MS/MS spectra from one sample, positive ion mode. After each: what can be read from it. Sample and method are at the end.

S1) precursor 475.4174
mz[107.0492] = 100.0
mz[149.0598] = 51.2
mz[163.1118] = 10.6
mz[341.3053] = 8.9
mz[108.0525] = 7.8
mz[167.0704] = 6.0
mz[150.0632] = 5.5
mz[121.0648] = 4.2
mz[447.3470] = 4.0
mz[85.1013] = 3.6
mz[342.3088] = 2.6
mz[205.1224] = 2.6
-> [M+H]+ of C31H54O3; a weak lead is octadecyl 3-(3-tert-butyl-4-hydroxyphenyl)propanoate, CCCCCCCCCCCCCCCCCCOC(=O)CCc1ccc(O)c(C(C)(C)C)c1 or something close to it. Estimated probability 0.70. Eluted at 478 s.
Annotated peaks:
- 341.3053: C21H41O3+
- 167.0704: C9H11O3+
- 163.1118: C11H15O+
- 149.0598: C9H9O2+
- 121.0648: C8H9O+
- 107.0492: C7H7O+
Ranked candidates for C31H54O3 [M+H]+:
- octadecyl 3-(3-tert-butyl-4-hydroxyphenyl)propanoate, CCCCCCCCCCCCCCCCCCOC(=O)CCc1ccc(O)c(C(C)(C)C)c1: 0.70
- tetradecyl 3-(3,5-ditert-butyl-4-hydroxyphenyl)propanoate, CCCCCCCCCCCCCCOC(=O)CCc1cc(C(C)(C)C)c(O)c(C(C)(C)C)c1: 0.04
- not listed: 0.26

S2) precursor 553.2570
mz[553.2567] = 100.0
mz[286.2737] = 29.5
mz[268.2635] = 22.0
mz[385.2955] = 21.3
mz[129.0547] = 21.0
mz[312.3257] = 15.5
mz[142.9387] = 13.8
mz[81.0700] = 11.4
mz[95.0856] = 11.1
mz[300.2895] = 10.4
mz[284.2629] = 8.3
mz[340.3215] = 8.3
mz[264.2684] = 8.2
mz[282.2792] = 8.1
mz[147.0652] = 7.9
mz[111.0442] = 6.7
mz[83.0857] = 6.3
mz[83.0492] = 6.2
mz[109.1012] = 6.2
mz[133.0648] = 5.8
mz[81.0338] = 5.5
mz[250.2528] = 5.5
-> By mass alone: 111.0442 C6H7O2+, 109.1012 C8H13+, 95.0856 C7H11+, 83.0857 C6H11+, 81.0700 C6H9+, 81.0338 C5H5O+. Formula: undetermined. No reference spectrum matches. Eluted at 479 s.

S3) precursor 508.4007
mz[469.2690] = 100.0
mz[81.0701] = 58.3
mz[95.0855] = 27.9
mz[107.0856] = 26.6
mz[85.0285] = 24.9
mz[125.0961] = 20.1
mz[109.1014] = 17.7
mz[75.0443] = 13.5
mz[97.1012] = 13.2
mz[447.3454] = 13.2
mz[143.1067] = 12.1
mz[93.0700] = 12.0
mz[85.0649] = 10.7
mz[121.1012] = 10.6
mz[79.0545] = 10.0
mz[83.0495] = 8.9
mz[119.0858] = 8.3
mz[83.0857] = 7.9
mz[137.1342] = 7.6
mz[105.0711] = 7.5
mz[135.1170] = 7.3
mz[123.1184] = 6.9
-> Composition C30H54NO5+; not identified further. Estimated probability 0.99. Eluted at 495 s.
Annotated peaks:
- 447.3454: C28H47O4+ (loss of C2H7NO)
- 143.1067: C8H15O2+
- 125.0961: C8H13O+
- 119.0858: C9H11+
- 109.1014: C8H13+
- 107.0856: C8H11+
- 97.1012: C7H13+
- 95.0855: C7H11+
- 93.0700: C7H9+
- 85.0649: C5H9O+
- 85.0285: C4H5O2+
- 83.0857: C6H11+
- 83.0495: C5H7O+
- 81.0701: C6H9+
- 79.0545: C6H7+
- 75.0443: C3H7O2+

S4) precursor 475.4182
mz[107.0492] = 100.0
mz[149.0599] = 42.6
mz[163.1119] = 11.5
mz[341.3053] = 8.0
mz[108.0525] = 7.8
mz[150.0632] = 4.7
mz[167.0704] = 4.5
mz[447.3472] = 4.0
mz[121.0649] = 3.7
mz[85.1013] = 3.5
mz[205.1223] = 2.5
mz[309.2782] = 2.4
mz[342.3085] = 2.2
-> [M+H]+ of C31H54O3; a weak lead is octadecyl 3-(3-tert-butyl-4-hydroxyphenyl)propanoate, CCCCCCCCCCCCCCCCCCOC(=O)CCc1ccc(O)c(C(C)(C)C)c1 or something close to it. Likely class: Fatty Acyls. Estimated probability 0.70. Eluted at 473 s.
Annotated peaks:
- 341.3053: C21H41O3+
- 167.0704: C9H11O3+
- 163.1119: C11H15O+
- 149.0599: C9H9O2+
- 107.0492: C7H7O+
Ranked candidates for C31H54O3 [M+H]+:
- octadecyl 3-(3-tert-butyl-4-hydroxyphenyl)propanoate, CCCCCCCCCCCCCCCCCCOC(=O)CCc1ccc(O)c(C(C)(C)C)c1: 0.70
- tetradecyl 3-(3,5-ditert-butyl-4-hydroxyphenyl)propanoate, CCCCCCCCCCCCCCOC(=O)CCc1cc(C(C)(C)C)c(O)c(C(C)(C)C)c1: 0.04
- not listed: 0.26

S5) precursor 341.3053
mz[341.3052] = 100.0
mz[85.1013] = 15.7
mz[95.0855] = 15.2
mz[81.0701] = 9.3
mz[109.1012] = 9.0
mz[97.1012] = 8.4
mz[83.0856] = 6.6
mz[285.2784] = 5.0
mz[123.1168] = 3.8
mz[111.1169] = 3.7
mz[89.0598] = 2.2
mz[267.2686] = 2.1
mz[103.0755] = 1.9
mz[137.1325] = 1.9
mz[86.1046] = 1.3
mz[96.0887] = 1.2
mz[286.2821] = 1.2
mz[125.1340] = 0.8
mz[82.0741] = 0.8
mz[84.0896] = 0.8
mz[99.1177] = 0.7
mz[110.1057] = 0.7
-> Tentatively the lipid MG 18:0 (C21H42O4, [M+H-H2O]+). Estimated probability 0.51. Eluted at 477 s.
Annotated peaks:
- 341.3052: precursor
- 285.2784: C18H37O2+ (loss of C3H4O)
- 267.2686: C18H35O+ (loss of C3H6O2)
- 137.1325: C10H17+
- 111.1169: C8H15+
- 109.1012: C8H13+
- 103.0755: C5H11O2+
- 99.1177: C7H15+
- 97.1012: C7H13+
- 95.0855: C7H11+
- 85.1013: C6H13+
- 83.0856: C6H11+
- 81.0701: C6H9+

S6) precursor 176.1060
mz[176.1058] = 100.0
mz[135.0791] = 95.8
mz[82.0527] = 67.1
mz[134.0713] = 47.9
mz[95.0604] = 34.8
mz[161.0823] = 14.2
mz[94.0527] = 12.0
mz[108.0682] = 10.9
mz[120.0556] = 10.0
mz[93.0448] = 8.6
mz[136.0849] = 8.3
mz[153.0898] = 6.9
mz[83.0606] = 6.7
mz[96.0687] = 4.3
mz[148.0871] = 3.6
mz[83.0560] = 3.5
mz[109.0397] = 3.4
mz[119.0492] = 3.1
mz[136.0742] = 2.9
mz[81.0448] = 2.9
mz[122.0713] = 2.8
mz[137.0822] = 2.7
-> Ion formula probably C11H14NO+. The call may need more than this one scan. Eluted at 495 s.

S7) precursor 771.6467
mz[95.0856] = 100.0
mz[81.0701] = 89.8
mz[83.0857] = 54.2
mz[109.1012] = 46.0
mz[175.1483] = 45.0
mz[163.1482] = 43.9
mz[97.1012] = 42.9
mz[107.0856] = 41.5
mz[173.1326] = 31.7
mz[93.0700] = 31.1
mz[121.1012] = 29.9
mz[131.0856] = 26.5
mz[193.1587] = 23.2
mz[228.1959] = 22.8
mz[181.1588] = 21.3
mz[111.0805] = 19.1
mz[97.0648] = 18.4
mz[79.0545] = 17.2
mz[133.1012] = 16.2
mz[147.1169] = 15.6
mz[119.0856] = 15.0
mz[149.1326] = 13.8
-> Ion formula probably C47H88NaO6+. Eluted at 465 s.
Annotated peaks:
- 193.1587: C13H21O+
- 181.1588: C12H21O+
- 175.1483: C13H19+
- 173.1326: C13H17+
- 163.1482: C12H19+
- 149.1326: C11H17+
- 147.1169: C11H15+
- 133.1012: C10H13+
- 131.0856: C10H11+
- 119.0856: C9H11+
- 111.0805: C7H11O+
- 109.1012: C8H13+
- 107.0856: C8H11+
- 97.1012: C7H13+
- 97.0648: C6H9O+
- 95.0856: C7H11+
- 93.0700: C7H9+
- 83.0857: C6H11+
- 81.0701: C6H9+
- 79.0545: C6H7+

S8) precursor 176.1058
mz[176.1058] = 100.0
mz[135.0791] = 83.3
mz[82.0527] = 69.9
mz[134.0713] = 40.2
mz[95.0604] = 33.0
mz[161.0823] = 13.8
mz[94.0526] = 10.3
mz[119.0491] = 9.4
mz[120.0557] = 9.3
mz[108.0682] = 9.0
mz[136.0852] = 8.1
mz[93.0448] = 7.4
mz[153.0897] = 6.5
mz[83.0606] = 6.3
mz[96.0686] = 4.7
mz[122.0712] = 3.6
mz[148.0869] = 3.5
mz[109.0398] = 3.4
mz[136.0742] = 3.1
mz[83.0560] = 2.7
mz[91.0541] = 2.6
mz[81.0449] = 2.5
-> By mass alone: 134.0713 C7H8N3+, 120.0557 C6H6N3+. Formula: undetermined. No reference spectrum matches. Eluted at 483 s.

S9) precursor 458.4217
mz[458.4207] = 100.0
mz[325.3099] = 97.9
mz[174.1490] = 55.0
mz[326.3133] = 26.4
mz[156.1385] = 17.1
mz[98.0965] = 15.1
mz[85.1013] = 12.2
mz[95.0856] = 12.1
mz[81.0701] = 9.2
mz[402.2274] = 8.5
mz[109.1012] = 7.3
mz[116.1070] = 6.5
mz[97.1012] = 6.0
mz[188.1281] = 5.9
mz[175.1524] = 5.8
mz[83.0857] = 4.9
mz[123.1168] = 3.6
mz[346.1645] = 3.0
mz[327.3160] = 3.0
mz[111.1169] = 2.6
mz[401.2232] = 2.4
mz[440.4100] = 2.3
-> Ion C27H56NO4+, likely [M+H]+ of C27H55NO4; structure open. Likely class: Fatty Acyls. A better scan would help confirm this. Estimated probability 0.84. Eluted at 480 s.
Annotated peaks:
- 458.4207: precursor
- 325.3099: C21H41O2+
- 188.1281: C9H18NO3+
- 174.1490: C9H20NO2+
- 156.1385: C9H18NO+
- 116.1070: C6H14NO+
- 109.1012: C8H13+
- 98.0965: C6H12N+
- 97.1012: C7H13+
- 95.0856: C7H11+
- 85.1013: C6H13+
- 83.0857: C6H11+
- 81.0701: C6H9+

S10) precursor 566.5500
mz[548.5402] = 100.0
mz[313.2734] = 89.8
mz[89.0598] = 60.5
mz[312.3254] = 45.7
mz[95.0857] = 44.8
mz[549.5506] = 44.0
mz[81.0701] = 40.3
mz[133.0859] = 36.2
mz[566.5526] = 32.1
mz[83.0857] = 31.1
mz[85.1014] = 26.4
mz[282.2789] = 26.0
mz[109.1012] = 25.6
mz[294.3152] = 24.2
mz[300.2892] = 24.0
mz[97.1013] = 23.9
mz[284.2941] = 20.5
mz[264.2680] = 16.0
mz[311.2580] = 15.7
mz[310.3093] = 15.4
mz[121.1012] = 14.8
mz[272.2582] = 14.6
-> Likely the lipid Cer 36:1;O2 (C36H71NO3, [M+H]+). Estimated probability 0.77. Eluted at 479 s.
Annotated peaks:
- 566.5526: precursor
- 548.5402: C36H70NO2+ (loss of H2O)
- 313.2734: C19H37O3+
- 312.3254: C20H42NO+
- 311.2580: C19H35O3+
- 310.3093: C20H40NO+
- 300.2892: C18H38NO2+
- 294.3152: C20H40N+
- 284.2941: C18H38NO+
- 282.2789: C18H36NO+
- 272.2582: C16H34NO2+
- 264.2680: C18H34N+
- 109.1012: C8H13+
- 97.1013: C7H13+
- 95.0857: C7H11+
- 85.1014: C6H13+
- 83.0857: C6H11+
- 81.0701: C6H9+

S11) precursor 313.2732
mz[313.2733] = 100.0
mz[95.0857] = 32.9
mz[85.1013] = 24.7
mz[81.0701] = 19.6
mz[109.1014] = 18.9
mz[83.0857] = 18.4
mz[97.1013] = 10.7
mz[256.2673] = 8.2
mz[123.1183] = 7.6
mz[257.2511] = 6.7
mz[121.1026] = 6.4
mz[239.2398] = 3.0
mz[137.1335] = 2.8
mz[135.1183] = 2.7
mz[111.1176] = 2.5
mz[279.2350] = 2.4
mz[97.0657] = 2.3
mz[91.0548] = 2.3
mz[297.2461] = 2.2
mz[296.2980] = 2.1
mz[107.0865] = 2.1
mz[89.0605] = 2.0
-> Tentatively the lipid MG 16:0 (C19H38O4, [M+H-H2O]+). Estimated probability 0.53. Eluted at 485 s.
Annotated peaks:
- 313.2733: precursor
- 137.1335: C10H17+
- 111.1176: C8H15+
- 109.1014: C8H13+
- 107.0865: C8H11+
- 97.1013: C7H13+
- 97.0657: C6H9O+
- 95.0857: C7H11+
- 91.0548: C7H7+
- 85.1013: C6H13+
- 83.0857: C6H11+
- 81.0701: C6H9+

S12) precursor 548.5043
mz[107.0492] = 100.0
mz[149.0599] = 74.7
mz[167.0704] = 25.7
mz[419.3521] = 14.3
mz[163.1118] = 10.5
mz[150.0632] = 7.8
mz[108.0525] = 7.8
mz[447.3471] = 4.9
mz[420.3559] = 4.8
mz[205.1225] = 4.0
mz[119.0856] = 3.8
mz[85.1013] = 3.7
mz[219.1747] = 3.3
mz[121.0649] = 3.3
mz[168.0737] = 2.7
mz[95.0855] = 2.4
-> Likely Irganox 1076, CCCCCCCCCCCCCCCCCCOC(=O)CCc1cc(C(C)(C)C)c(O)c(C(C)(C)C)c1 or a close isomer (C35H62O3, [M+NH4]+). Estimated probability 0.80. Eluted at 474 s.
Annotated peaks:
- 419.3521: C27H47O3+
- 167.0704: C9H11O3+
- 163.1118: C11H15O+
- 149.0599: C9H9O2+
- 107.0492: C7H7O+
Ranked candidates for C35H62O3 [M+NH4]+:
- Irganox 1076, CCCCCCCCCCCCCCCCCCOC(=O)CCc1cc(C(C)(C)C)c(O)c(C(C)(C)C)c1: 0.80
- not listed: 0.20

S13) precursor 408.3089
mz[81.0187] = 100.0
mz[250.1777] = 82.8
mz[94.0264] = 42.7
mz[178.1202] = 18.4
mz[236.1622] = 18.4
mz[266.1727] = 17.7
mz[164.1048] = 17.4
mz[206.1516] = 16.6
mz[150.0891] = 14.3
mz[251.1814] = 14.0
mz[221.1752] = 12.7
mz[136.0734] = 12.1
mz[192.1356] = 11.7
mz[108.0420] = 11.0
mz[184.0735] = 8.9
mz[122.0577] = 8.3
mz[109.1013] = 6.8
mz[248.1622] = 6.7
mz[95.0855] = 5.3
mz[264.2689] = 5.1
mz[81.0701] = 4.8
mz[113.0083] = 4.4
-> By mass alone: 109.1013 C8H13+, 95.0855 C7H11+. Formula: undetermined. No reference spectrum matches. Eluted at 471 s.

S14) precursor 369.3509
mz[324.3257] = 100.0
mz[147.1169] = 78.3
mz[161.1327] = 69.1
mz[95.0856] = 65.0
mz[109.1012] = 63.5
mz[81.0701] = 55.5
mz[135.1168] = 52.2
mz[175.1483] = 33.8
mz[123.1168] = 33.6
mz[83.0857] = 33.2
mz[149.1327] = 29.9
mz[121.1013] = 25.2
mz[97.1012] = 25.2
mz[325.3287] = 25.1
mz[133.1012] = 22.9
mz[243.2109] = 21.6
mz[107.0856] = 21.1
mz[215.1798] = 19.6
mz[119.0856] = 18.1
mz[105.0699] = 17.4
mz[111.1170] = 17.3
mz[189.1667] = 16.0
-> By mass alone: 161.1327 C12H17+, 149.1327 C11H17+, 147.1169 C11H15+, 133.1012 C10H13+, 119.0856 C9H11+, 111.1170 C8H15+, 109.1012 C8H13+, 107.0856 C8H11+, 105.0699 C8H9+, 97.1012 C7H13+, 95.0856 C7H11+, 83.0857 C6H11+, 81.0701 C6H9+. Formula: undetermined. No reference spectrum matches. Eluted at 467 s.

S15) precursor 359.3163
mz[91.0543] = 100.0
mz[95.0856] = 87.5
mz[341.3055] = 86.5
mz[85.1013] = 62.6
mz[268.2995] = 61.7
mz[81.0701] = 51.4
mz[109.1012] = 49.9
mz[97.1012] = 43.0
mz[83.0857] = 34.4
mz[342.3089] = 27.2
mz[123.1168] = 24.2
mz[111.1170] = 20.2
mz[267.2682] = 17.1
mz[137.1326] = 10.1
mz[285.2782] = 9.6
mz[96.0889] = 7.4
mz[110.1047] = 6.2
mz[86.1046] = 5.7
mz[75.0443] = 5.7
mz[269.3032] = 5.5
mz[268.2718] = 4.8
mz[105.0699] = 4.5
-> Tentatively the lipid MG 18:0 (C21H42O4, [M+H]+). Estimated probability 0.58. Eluted at 482 s.
Annotated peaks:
- 341.3055: C21H41O3+ (loss of H2O)
- 285.2782: C18H37O2+ (loss of C3H6O2)
- 267.2682: C18H35O+ (loss of C3H8O3)
- 137.1326: C10H17+
- 111.1170: C8H15+
- 109.1012: C8H13+
- 105.0699: C8H9+
- 97.1012: C7H13+
- 95.0856: C7H11+
- 91.0543: C7H7+
- 85.1013: C6H13+
- 83.0857: C6H11+
- 81.0701: C6H9+
- 75.0443: C3H7O2+

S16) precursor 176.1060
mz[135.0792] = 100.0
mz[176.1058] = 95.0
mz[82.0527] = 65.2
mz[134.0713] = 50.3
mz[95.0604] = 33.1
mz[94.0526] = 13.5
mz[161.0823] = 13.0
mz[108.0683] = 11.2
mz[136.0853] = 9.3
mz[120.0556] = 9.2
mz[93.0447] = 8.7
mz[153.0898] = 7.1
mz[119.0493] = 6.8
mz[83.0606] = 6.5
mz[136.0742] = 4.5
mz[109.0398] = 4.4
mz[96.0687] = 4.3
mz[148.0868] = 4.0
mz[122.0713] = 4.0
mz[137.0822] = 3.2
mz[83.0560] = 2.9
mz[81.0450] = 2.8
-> Ion formula probably C11H14NO+. The call may need more than this one scan. Eluted at 489 s.

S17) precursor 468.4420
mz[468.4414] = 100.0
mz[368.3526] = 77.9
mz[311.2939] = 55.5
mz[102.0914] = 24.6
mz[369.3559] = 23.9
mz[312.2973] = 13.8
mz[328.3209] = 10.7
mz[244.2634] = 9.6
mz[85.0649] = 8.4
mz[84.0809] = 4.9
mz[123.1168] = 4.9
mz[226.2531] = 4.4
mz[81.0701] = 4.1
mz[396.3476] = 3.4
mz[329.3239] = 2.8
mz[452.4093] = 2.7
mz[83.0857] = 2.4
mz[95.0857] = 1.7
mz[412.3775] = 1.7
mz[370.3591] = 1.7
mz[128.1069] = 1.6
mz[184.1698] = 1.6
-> Ion formula probably C29H58NO3+. Estimated probability 0.78. Eluted at 489 s.
Annotated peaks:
- 468.4414: precursor
- 396.3476: C24H46NO3+ (loss of C5H12)
- 368.3526: C23H46NO2+
- 328.3209: C20H42NO2+
- 311.2939: C20H39O2+
- 244.2634: C15H34NO+
- 226.2531: C15H32N+
- 102.0914: C5H12NO+
- 85.0649: C5H9O+
- 84.0809: C5H10N+
- 81.0701: C6H9+
Ranked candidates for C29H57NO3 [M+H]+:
- CCCCCCCCCCCCCCCCCC(=O)OCCN1C(C)(C)CC(O)CC1(C)C: 0.30
- not listed: 0.70

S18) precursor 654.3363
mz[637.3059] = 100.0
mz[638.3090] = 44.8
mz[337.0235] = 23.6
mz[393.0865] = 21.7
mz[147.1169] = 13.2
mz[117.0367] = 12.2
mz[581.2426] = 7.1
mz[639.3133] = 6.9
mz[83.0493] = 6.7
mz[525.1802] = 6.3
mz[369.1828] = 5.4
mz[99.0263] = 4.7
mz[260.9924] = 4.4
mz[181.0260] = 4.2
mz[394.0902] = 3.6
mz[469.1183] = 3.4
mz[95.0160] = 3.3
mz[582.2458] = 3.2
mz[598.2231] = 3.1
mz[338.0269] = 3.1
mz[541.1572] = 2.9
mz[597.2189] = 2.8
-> Tentatively CC(C)(C)c1ccc(OP2(=O)OCC3(CO2)COP(=O)(Oc2ccc(C(C)(C)C)cc2C(C)(C)C)OC3)c(C(C)(C)C)c1 (C33H50O8P2, [M+NH4]+). Estimated probability 0.60. Eluted at 480 s.
Annotated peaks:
- 637.3059: C33H51O8P2+ (loss of NH3)
- 581.2426: C29H43O8P2+ (loss of C4H11N)
- 525.1802: C25H35O8P2+
- 393.0865: C15H23O8P2+
- 369.1828: C19H30O5P+
- 337.0235: C11H15O8P2+
- 260.9924: C5H11O8P2+
- 181.0260: C5H10O5P+
- 147.1169: C11H15+
- 83.0493: C5H7O+
Ranked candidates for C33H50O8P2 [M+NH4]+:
- CC(C)(C)c1ccc(OP2(=O)OCC3(CO2)COP(=O)(Oc2ccc(C(C)(C)C)cc2C(C)(C)C)OC3)c(C(C)(C)C)c1: 0.60
- not listed: 0.40

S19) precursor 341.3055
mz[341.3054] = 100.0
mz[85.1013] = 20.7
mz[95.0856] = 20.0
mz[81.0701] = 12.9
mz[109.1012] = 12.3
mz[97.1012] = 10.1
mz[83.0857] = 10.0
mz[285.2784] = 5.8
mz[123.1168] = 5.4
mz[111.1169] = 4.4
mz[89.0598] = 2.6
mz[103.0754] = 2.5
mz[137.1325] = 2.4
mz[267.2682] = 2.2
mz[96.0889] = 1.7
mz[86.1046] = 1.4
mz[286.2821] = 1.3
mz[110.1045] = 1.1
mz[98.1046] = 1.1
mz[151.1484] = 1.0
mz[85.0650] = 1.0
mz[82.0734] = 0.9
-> Tentatively the lipid MG 18:0 (C21H42O4, [M+H-H2O]+). Estimated probability 0.50. Eluted at 472 s.
Annotated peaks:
- 341.3054: precursor
- 285.2784: C18H37O2+ (loss of C3H4O)
- 267.2682: C18H35O+ (loss of C3H6O2)
- 151.1484: C11H19+
- 137.1325: C10H17+
- 111.1169: C8H15+
- 109.1012: C8H13+
- 103.0754: C5H11O2+
- 97.1012: C7H13+
- 95.0856: C7H11+
- 85.1013: C6H13+
- 85.0650: C5H9O+
- 83.0857: C6H11+
- 81.0701: C6H9+

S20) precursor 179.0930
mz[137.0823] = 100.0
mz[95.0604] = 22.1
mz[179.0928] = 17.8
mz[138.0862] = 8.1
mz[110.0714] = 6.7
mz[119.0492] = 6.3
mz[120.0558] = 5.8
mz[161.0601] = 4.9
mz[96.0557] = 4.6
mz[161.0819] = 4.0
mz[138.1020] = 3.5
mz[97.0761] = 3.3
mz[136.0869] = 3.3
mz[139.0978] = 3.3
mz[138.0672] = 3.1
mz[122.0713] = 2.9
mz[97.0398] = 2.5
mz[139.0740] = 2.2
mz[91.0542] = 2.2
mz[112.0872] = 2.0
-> Ion C8H11N4O+, likely [M+H]+ of C8H10N4O; structure open. Estimated probability 0.83. Eluted at 493 s.
Annotated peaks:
- 179.0928: precursor
- 137.0823: C6H9N4+ (loss of C2H2O)
- 120.0558: C6H6N3+ (loss of C2H5NO)
- 110.0714: C5H8N3+ (loss of C3H3NO)
- 96.0557: C4H6N3+ (loss of C4H5NO)
- 95.0604: C5H7N2+ (loss of C3H4N2O)

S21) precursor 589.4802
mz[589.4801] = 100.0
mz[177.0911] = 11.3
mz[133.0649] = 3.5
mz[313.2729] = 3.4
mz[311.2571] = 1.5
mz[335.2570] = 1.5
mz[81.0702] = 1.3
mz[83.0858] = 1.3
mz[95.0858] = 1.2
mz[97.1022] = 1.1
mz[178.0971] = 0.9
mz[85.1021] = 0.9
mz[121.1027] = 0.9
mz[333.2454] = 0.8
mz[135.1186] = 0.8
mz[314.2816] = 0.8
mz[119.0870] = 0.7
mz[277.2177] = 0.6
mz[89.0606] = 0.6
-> Ion C35H66NaO5+, likely [M+Na]+ of C35H66O5; structure open. Estimated probability 0.97. Eluted at 480 s.
Annotated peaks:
- 589.4801: precursor
- 313.2729: C19H37O3+
- 277.2177: C18H29O2+
- 177.0911: C11H13O2+
- 133.0649: C9H9O+
- 97.1022: C7H13+
- 95.0858: C7H11+
- 85.1021: C6H13+
- 83.0858: C6H11+
- 81.0702: C6H9+

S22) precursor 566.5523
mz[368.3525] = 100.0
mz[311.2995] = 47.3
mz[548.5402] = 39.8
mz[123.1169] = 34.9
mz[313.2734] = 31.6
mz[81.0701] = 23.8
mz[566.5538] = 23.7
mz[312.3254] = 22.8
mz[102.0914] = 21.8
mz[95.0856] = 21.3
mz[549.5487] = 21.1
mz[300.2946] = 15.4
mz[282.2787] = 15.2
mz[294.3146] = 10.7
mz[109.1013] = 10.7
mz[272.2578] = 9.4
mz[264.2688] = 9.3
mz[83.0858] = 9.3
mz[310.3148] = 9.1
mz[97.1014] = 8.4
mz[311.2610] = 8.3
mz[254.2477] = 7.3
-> Ion formula probably C36H72NO3+. Estimated probability 0.78. Eluted at 484 s.
Annotated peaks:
- 566.5538: precursor
- 548.5402: C36H70NO2+ (loss of H2O)
- 368.3525: C23H46NO2+
- 313.2734: C19H37O3+
- 312.3254: C20H42NO+
- 294.3146: C20H40N+
- 282.2787: C18H36NO+
- 272.2578: C16H34NO2+
- 264.2688: C18H34N+
- 254.2477: C16H32NO+
- 109.1013: C8H13+
- 102.0914: C5H12NO+
- 97.1014: C7H13+
- 95.0856: C7H11+
- 83.0858: C6H11+
- 81.0701: C6H9+

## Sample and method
The study covers: Homo sapiens, Propionibacterium acnes
MS platform: Q Exactive
Preparation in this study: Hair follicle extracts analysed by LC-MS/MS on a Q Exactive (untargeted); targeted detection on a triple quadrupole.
Material: hair follicle extract
Study: hair follicles propimycin detection
Accession: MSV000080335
